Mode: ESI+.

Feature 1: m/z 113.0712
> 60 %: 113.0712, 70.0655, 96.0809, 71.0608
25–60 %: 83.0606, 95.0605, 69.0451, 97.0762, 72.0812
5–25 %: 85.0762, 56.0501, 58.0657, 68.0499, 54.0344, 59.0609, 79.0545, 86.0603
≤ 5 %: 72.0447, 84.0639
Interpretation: Mass differences fit H2O to 95.0605, CH2O to 83.0606, C2H2O to 71.0608, HNCO to 70.0655. Fragment formulas: 95.0605 C5H7N2+, 85.0762 C4H9N2+, 83.0606 C4H7N2+, 71.0608 C3H7N2+, 70.0655 C4H8N+, 69.0451 C3H5N2+. C5H9N2O+; most likely C5H8N2O as [M+H]+. No structure assigned. Eluted at 7.4 min.

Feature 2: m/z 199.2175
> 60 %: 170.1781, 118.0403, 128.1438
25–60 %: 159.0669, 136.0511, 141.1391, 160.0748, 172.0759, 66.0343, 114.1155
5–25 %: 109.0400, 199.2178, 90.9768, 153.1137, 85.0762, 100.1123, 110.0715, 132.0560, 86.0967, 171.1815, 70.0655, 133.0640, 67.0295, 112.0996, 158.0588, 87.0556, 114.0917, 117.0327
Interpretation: Fragments with one fitting formula: 141.1391 C8H17N2+, 128.1438 C8H18N+, 85.0762 C4H9N2+. No confident formula. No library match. Eluted at 7.4 min.

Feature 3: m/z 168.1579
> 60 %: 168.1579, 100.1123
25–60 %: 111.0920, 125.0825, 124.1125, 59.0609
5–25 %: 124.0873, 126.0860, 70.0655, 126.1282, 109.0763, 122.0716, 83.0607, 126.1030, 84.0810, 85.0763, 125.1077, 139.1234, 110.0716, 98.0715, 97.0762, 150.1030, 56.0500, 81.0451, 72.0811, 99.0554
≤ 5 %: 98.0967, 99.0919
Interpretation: No confident formula. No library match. Eluted at 7.5 min.

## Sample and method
Organism: Homo sapiens
MS platform: Q Exactive
Study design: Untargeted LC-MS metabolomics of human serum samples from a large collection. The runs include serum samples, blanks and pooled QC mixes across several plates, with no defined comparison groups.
Material: serum
Dataset: U19 T1000 Serum Untargeted Metabolomics
